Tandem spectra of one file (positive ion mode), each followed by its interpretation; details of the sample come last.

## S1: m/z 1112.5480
strong (>30%): 163.0605 [C6H11O5+] 325.1135 [C12H21O10+] 447.3109 [C27H43O5+] 611.3719
medium (5-30%): 145.0477 164.0659 289.0928 [C12H17O8+] 303.2013 326.1142 363.1799 [C20H27O6+] 448.3113 [C34H40+•] 449.3172 487.1675 [C18H31O15+] 610.3693
Assignment: C51H86NO25+; most likely C51H82O25 as [M+NH4]+. No structure assigned. (p = 0.83). RT = 315 s

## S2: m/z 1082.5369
strong (>30%): 295.1016 [C11H19O9+] 325.1130 [C12H21O10+] 447.3101 [C27H43O5+]
medium (5-30%): 133.0472 152.9582 163.0594 [C6H11O5+] 241.0670 259.0778 296.1025 326.1145 429.3079 448.3135 487.1618 [C25H27O10+] 488.1653 [C35H22NO2+]
Assignment: Tentatively CC1CCC2(OC1)OC1CC3C4CC(O)C5CC(OC6OC(CO)C(OC7OC(CO)C(O)C(OC8OCC(O)C(O)C8O)C7OC7OC(CO)C(O)C(O)C7O)C(O)C6O)CCC5(C)C4CC(=O)C3(C)C1C2C or a related isomer (C50H80O24, [M+NH4]+). Class: Steroids and steroid derivatives. (p = 0.51). RT = 318 s

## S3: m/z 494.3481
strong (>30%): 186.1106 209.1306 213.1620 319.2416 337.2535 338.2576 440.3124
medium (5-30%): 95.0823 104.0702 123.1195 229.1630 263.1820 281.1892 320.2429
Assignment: C28H48NO6+; most likely C28H47NO6 as [M+H]+. No structure assigned. Much of the strong signal is not assigned to this ion. RT = 335 s

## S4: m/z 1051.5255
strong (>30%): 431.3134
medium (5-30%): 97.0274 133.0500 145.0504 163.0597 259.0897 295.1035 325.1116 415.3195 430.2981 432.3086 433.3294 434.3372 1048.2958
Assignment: Tentative composition C50H81O23+. What was isolated is the M+2 isotope of that ion. RT = 347 s

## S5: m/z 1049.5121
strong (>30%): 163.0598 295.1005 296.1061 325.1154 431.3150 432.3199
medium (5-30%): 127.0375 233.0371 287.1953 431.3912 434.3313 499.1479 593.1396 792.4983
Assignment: Likely Terrestrosin D, CC1CCC2(OC1)OC1CC3C4CCC5CC(OC6OC(CO)C(OC7OC(CO)C(O)C(OC8OCC(O)C(O)C8O)C7OC7OC(CO)C(O)C(O)C7O)C(O)C6O)CCC5(C)C4CC(=O)C3(C)C1C2C or a close isomer (C50H80O23, [M+H]+). RT = 349 s

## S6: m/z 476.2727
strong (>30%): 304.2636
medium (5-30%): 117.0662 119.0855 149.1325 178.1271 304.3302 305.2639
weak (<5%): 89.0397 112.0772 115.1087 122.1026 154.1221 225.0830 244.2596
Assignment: Fragments with one fitting formula: 149.1325 C11H17+, 119.0855 C9H11+, 117.0662 C4H9N2O2+. RT = 358 s

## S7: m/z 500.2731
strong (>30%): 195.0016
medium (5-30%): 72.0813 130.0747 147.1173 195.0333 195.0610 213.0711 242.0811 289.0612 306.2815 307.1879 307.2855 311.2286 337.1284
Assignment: Fragments with one fitting formula: 147.1173 C11H15+, 72.0813 C4H10N+. RT = 382 s

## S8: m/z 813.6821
strong (>30%): 184.0735 [C5H15NO4P+]
medium (5-30%): 59.0590 132.0432 146.9823 168.0672 185.0790 204.0841 209.0485 281.0938 366.1391 533.1448 571.4882 [C34H68O4P+] 630.6146 810.6936
Assignment: Probably SM 42:2;O2, C47H93N2O6P, as [M+H]+. (p = 0.74). RT = 474 s

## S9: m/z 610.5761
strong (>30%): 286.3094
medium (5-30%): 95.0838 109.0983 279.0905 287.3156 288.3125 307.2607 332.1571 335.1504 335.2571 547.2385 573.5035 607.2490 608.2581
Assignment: Tentative composition C38H76NO4+. RT = 494 s

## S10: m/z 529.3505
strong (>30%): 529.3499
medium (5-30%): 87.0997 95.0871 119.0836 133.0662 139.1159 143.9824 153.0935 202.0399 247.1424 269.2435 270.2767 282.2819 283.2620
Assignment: Tentative composition C30H50NaO6+. RT = 546 s

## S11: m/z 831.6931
strong (>30%): 184.0744 [C5H15NO4P+]
medium (5-30%): 111.1216 139.0293 185.0751 218.1118 263.2380 [C18H31O+] 291.1979 480.3738 491.3604 [C25H52N2O5P+] 494.5641 522.5963 [C36H76N+] 575.5023 576.5098 [C33H71NO4P+] 831.7017 [C47H96N2O7P+ precursor]
Assignment: Tentative composition C47H96N2O7P+. This scan alone may not settle the call. (p = 0.72). RT = 564 s

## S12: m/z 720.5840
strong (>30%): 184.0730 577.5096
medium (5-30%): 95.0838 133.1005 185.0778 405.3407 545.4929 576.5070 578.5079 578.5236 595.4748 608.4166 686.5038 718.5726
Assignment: Unassigned. RT = 584 s

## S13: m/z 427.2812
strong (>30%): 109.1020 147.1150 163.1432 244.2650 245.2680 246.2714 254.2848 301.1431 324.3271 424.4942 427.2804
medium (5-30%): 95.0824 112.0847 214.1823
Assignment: Tentative composition C25H40NaO4+. Another ion of the same compound would help confirm this. RT = 605 s

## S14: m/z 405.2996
strong (>30%): 149.0242 [C8H5O3+]
medium (5-30%): 85.0997 95.0871 109.1025 112.0793 113.1317 [C8H17+] 119.0881 121.0287 [C7H5O2+] 150.0272 184.0714 263.2464 264.2730 278.1520 [C16H22O4+•] 403.3860
Assignment: Tentative composition C25H41O4+. (p = 0.81). RT = 609 s

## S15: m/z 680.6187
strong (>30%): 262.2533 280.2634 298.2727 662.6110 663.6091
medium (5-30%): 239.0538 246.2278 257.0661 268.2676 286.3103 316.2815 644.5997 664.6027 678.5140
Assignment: C42H82NO5+; most likely C42H81NO5 as [M+H]+. No structure assigned. RT = 612 s

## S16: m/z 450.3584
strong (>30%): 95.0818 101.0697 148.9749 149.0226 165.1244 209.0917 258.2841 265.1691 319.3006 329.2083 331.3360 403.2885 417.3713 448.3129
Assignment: Tentative composition C27H48NO4+. Much of the strong signal is not assigned to this ion. RT = 613 s

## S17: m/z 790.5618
strong (>30%): 184.0726 [C5H15NO4P+]
medium (5-30%): 185.0751 788.6136 790.5607 [C42H81NO10P+ precursor]
weak (<5%): 81.0798 93.0723 124.0854 125.8386 179.1023 207.1045 305.1014 348.1959 [C23H26NO2+] 613.4702 651.4600 [C34H68O9P+]
Assignment: Tentatively the lipid PC 34:2;O2 (C42H81NO10P, [M]+). (p = 0.57). RT = 613 s

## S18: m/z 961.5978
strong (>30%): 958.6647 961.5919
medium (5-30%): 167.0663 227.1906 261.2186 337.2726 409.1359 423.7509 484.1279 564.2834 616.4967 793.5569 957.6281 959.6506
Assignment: Unknown. RT = 616 s

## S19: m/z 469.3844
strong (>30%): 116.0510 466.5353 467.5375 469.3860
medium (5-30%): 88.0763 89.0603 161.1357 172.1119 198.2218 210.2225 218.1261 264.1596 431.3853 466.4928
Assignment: Fragments with one fitting formula: 172.1119 C12H14N+, 89.0603 C4H9O2+, 88.0763 C4H10NO+. RT = 620 s

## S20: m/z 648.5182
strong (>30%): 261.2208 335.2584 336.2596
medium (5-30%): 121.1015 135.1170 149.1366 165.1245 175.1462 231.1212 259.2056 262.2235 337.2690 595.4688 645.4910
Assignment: Tentative composition C39H70NO6+. RT = 625 s

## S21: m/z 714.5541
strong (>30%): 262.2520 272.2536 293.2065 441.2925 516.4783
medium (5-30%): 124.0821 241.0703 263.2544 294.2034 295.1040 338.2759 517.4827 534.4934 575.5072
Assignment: Tentative composition C40H76NO9+. This scan alone may not settle the call. RT = 628 s

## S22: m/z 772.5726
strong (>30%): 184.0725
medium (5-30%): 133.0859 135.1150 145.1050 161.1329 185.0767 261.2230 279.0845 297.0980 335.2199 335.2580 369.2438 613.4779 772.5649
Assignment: Fragments with one fitting formula: 161.1329 C12H17+. RT = 637 s

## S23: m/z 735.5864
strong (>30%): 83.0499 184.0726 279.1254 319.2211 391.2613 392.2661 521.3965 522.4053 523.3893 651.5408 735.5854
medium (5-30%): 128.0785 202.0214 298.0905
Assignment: Fragments with one fitting formula: 83.0499 C5H7O+. RT = 638 s

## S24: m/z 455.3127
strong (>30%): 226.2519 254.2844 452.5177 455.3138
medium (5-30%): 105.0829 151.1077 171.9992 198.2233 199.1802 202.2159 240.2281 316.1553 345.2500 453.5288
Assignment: Fragments with one fitting formula: 151.1077 C5H15N2O3+. RT = 641 s

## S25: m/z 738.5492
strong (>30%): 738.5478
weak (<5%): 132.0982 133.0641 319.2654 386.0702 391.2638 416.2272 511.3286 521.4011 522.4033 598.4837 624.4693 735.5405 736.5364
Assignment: Tentative composition C40H77NNaO9+. Another ion of the same compound would help confirm this. RT = 642 s

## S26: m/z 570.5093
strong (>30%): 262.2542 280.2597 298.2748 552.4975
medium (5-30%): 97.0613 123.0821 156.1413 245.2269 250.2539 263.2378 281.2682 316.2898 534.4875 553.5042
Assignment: Tentative composition C34H68NO5+. Much of the strong signal is not assigned to this ion. RT = 649 s

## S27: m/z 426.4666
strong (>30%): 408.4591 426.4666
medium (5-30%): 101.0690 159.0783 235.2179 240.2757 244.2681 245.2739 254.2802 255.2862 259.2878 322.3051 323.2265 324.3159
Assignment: Tentative composition C28H60NO+. Much of the strong signal is not assigned to this ion. RT = 652 s

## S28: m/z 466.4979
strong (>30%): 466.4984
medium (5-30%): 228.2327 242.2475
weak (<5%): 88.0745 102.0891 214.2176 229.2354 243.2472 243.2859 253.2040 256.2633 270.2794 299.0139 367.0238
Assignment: C31H64NO+; most likely C31H63NO as [M+H]+. No structure assigned. RT = 674 s

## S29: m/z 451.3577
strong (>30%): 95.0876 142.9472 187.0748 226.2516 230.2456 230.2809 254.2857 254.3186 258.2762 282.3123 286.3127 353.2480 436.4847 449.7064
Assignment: No annotation. RT = 679 s

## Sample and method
Study organism: Homo sapiens
Mass spectrometer: maXis
Sample metadata: food sample: FF12; material: fermented food
Dataset: CF Sputum vs. Food
Accession: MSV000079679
